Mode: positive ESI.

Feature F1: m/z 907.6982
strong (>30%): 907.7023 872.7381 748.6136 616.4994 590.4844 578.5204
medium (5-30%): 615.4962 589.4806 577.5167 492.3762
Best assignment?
The ion is C55H96NaO8+. This ion alone may not settle the call. tR 519 s.

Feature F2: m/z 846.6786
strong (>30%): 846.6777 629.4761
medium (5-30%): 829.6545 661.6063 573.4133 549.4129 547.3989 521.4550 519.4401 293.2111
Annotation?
Best ion formula, uncertain: C51H92NO8+. tR 473 s.
Fragment ions: m/z 293.2111 C18H29O3+; m/z 519.4401 C33H59O4+; m/z 521.4550 C33H61O4+; m/z 547.3989 C33H55O6+; m/z 549.4129 C33H57O6+; m/z 573.4133 C35H57O6+; m/z 629.4761 C39H65O6+; m/z 829.6545 C51H89O8+; m/z 846.6777 C51H92NO8+ (precursor)

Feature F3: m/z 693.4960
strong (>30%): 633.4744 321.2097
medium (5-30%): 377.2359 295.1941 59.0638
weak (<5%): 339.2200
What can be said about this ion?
Mass differences fit C2H4O2 to 633.4744. Formula candidates: C39H70N2O6P+ 0.13. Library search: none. tR 475 s.

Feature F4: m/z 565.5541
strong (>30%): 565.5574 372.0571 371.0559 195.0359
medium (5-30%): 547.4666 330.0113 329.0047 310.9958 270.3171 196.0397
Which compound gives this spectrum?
Best ion formula, uncertain: C37H73O3+. This ion alone may not settle the call. tR 527 s.

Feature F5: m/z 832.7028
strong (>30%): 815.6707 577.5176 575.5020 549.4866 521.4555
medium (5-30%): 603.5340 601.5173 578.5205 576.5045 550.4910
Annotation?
Best ion formula, uncertain: C51H94NO7+. This ion alone may not settle the call. tR 559 s.
Fragment ions: m/z 521.4555 C33H61O4+; m/z 549.4866 C35H65O4+; m/z 575.5020 C37H67O4+; m/z 577.5176 C37H69O4+; m/z 601.5173 C39H69O4+; m/z 603.5340 C39H71O4+

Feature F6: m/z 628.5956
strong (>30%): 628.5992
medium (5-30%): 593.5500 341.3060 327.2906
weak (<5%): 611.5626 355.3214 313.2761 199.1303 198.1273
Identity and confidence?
Best ion formula, uncertain: C40H79NNaO2+. This ion alone may not settle the call. tR 512 s.

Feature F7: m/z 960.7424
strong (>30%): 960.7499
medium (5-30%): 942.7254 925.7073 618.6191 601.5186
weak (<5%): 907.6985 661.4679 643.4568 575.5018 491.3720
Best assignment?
Mass differences fit H2O + NH3 to 925.7073. No confident formula. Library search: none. tR 470 s.

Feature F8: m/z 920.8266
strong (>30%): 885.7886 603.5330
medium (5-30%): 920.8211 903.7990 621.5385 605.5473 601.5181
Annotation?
Best ion formula, uncertain: C57H110NO7+. tR 575 s.
Fragment ions: m/z 603.5330 C39H71O4+; m/z 605.5473 C39H73O4+; m/z 885.7886 C57H105O6+; m/z 903.7990 C57H107O7+; m/z 920.8211 C57H110NO7+ (precursor)

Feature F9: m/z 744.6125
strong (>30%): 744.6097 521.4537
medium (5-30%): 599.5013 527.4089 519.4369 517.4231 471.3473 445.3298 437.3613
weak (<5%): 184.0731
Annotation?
Best ion formula, uncertain: C46H82NO6+. tR 531 s.
Fragment ions: m/z 437.3613 C27H49O4+; m/z 445.3298 C28H45O4+; m/z 471.3473 C30H47O4+; m/z 517.4231 C33H57O4+; m/z 521.4537 C33H61O4+; m/z 527.4089 C34H55O4+; m/z 599.5013 C39H67O4+; m/z 744.6097 C46H82NO6+ (precursor)

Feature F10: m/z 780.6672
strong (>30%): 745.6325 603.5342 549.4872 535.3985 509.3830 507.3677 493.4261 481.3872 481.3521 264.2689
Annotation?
Best ion formula, uncertain: C47H90NO7+. tR 482 s.
Fragment ions: m/z 264.2689 C18H34N+; m/z 481.3521 C28H49O6+; m/z 481.3872 C29H53O5+; m/z 493.4261 C31H57O4+; m/z 509.3830 C30H53O6+; m/z 549.4872 C35H65O4+; m/z 603.5342 C39H71O4+; m/z 745.6325 C47H85O6+

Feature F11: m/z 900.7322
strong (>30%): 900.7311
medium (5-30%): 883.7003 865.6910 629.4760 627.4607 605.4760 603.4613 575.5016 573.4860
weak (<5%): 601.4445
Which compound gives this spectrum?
Best ion formula, uncertain: C55H98NO8+. tR 526 s.
Fragment ions: m/z 573.4860 C37H65O4+; m/z 575.5016 C37H67O4+; m/z 601.4445 C37H61O6+; m/z 603.4613 C37H63O6+; m/z 605.4760 C37H65O6+; m/z 627.4607 C39H63O6+; m/z 629.4760 C39H65O6+; m/z 865.6910 C55H93O7+; m/z 883.7003 C55H95O8+; m/z 900.7311 C55H98NO8+ (precursor)

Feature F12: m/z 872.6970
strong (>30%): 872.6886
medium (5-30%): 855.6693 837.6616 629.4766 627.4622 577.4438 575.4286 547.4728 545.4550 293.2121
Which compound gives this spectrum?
Mass differences fit H2O + NH3 to 837.6616. No confident formula. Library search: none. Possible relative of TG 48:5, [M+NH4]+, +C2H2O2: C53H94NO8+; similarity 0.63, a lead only. tR 478 s.

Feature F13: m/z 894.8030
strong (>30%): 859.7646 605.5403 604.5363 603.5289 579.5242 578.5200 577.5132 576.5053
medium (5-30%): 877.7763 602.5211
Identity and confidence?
The ion is C55H106NO7+. The selected precursor is its M+2 isotope peak. tR 565 s.

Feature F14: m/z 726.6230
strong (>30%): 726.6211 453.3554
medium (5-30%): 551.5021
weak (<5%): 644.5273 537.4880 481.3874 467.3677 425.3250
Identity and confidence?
Best ion formula, uncertain: C43H84NO7+. tR 487 s.
Fragment ions: m/z 425.3250 C25H45O5+; m/z 453.3554 C27H49O5+; m/z 481.3874 C29H53O5+; m/z 537.4880 C34H65O4+; m/z 551.5021 C35H67O4+; m/z 726.6211 C43H84NO7+ (precursor)

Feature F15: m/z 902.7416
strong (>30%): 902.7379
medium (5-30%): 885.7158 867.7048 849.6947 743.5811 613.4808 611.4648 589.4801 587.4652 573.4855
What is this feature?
Mass differences fit NH3 to 885.7158, H2O + NH3 to 867.7048. No confident formula. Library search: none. tR 488 s.

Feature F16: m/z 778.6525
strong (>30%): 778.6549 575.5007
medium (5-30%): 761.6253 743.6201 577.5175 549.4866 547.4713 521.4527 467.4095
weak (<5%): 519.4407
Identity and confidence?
Best ion formula, uncertain: C47H88NO7+. This spectrum alone may not be enough to confirm it. tR 531 s.
Fragment ions: m/z 467.4095 C29H55O4+; m/z 519.4407 C33H59O4+; m/z 547.4713 C35H63O4+; m/z 549.4866 C35H65O4+; m/z 575.5007 C37H67O4+; m/z 577.5175 C37H69O4+; m/z 743.6201 C47H83O6+; m/z 761.6253 C47H85O7+; m/z 778.6549 C47H88NO7+ (precursor)

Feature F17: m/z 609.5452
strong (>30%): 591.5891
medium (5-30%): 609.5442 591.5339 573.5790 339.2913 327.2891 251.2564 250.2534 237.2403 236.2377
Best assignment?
Best ion formula, uncertain: C38H73O5+. Much of the strong signal is not assigned to this ion. tR 489 s.

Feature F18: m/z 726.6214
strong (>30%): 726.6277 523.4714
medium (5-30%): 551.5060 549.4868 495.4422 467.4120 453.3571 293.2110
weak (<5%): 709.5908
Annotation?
Best ion formula, uncertain: C43H84NO7+. This ion alone may not settle the call. tR 521 s.
Fragment ions: m/z 293.2110 C18H29O3+; m/z 453.3571 C27H49O5+; m/z 467.4120 C29H55O4+; m/z 495.4422 C31H59O4+; m/z 523.4714 C33H63O4+; m/z 549.4868 C35H65O4+; m/z 551.5060 C35H67O4+; m/z 726.6277 C43H84NO7+ (precursor)

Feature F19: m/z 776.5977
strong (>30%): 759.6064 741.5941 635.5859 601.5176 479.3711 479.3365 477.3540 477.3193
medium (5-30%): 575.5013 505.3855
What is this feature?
Best ion formula, uncertain: C46H82NO8+. tR 469 s.
Fragment ions: m/z 477.3193 C28H45O6+; m/z 479.3365 C28H47O6+; m/z 479.3711 C29H51O5+; m/z 575.5013 C37H67O4+; m/z 601.5176 C39H69O4+; m/z 741.5941 C46H79NO6+•; m/z 759.6064 C46H81NO7+•

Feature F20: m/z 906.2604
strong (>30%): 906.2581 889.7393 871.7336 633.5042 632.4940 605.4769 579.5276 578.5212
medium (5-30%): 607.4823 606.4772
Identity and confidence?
Likely siloxane background ion. A better scan would help confirm this. tR 557 s.

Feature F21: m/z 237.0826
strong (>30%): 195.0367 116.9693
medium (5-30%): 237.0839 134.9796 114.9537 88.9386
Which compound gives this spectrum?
Reads as calcium adduct ion (CaC8H21O3S+). tR 499 s.

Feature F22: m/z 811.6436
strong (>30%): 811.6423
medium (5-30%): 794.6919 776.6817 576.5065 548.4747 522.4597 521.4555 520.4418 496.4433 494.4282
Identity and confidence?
Best ion formula, uncertain: C49H88NaO7+. tR 516 s.

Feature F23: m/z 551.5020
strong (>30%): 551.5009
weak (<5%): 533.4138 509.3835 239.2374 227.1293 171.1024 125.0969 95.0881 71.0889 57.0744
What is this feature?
Best ion formula, uncertain: C35H67O4+. tR 520 s.

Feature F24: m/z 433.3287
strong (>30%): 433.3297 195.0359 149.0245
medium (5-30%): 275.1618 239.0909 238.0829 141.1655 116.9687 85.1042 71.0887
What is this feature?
Best ion formula, uncertain: C27H45O4+. This spectrum alone may not be enough to confirm it. tR 494 s.

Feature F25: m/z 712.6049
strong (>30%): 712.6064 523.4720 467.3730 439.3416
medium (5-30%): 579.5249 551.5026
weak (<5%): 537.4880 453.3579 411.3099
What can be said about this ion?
Best ion formula, uncertain: C42H82NO7+. tR 472 s.
Fragment ions: m/z 411.3099 C24H43O5+; m/z 439.3416 C26H47O5+; m/z 453.3579 C27H49O5+; m/z 467.3730 C28H51O5+; m/z 523.4720 C33H63O4+; m/z 537.4880 C34H65O4+; m/z 551.5026 C35H67O4+; m/z 712.6064 C42H82NO7+ (precursor)

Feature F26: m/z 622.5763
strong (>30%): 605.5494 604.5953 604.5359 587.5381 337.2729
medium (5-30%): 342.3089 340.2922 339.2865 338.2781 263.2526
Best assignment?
Mass differences fit NH3 to 605.5494. Formula candidates: C39H76NO4+ 0.89. If right, neutral C39H72O4, [M+NH4]+. If C39H76NO4+: peaks explained: 605.5494 C39H73O4+, 587.5381 C39H71O3+, 337.2729 C21H37O3+. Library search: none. tR 486 s.

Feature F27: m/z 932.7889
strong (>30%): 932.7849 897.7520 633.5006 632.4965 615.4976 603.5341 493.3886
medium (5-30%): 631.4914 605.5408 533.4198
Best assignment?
Mass differences fit H2O + NH3 to 897.7520. No confident formula. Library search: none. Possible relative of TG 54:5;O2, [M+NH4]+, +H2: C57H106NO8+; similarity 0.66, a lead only. tR 536 s.

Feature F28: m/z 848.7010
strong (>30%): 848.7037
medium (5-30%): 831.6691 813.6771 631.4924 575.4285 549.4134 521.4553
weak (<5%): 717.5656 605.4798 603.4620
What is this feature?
The ion is C51H94NO8+. tR 516 s.
Fragment ions: m/z 521.4553 C33H61O4+; m/z 549.4134 C33H57O6+; m/z 575.4285 C35H59O6+; m/z 603.4620 C37H63O6+; m/z 605.4798 C37H65O6+; m/z 631.4924 C39H67O6+; m/z 717.5656 C44H77O7+; m/z 831.6691 C51H91O8+; m/z 848.7037 C51H94NO8+ (precursor)

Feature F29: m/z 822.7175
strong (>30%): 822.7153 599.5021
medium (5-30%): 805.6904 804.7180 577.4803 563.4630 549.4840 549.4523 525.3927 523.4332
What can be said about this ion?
Best ion formula, uncertain: C50H96NO7+. tR 541 s.

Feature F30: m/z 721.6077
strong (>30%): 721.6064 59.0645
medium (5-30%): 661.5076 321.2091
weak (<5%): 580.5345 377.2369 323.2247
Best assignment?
The ion is C43H81N2O6+. This ion alone may not settle the call. tR 505 s.

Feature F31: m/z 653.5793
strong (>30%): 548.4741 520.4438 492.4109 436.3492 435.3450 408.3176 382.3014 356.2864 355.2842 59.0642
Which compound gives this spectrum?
Best ion formula, uncertain: C39H77N2O5+. This ion alone may not settle the call. tR 475 s.

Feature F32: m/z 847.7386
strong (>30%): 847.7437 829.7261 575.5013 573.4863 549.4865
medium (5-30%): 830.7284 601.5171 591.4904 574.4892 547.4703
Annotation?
C53H99O7+; most likely C53H98O7 as [M+H]+. No structure assigned. tR 544 s.
Fragment ions: m/z 547.4703 C35H63O4+; m/z 549.4865 C35H65O4+; m/z 573.4863 C37H65O4+; m/z 575.5013 C37H67O4+; m/z 601.5171 C39H69O4+; m/z 829.7261 C53H97O6+; m/z 847.7437 C53H99O7+ (precursor)

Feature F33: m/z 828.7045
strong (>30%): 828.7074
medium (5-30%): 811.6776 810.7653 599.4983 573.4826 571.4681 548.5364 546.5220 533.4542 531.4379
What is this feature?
The ion is C52H94NO6+. A better scan would help confirm this. tR 574 s.

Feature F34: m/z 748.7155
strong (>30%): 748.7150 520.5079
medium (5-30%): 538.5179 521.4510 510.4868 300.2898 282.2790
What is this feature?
Formula candidates: C48H94NO4+ 0.83. If C48H94NO4+: main product ions: 538.5179 C34H68NO3+, 520.5079 C34H66NO2+, 510.4868 C32H64NO3+, 300.2898 C18H38NO2+, 282.2790 C18H36NO+. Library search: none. tR 564 s.

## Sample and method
Organism or sample type: Homo sapiens
This injection: material: white subcutaneous adipose tissue; method: QTOF positive mode
Project: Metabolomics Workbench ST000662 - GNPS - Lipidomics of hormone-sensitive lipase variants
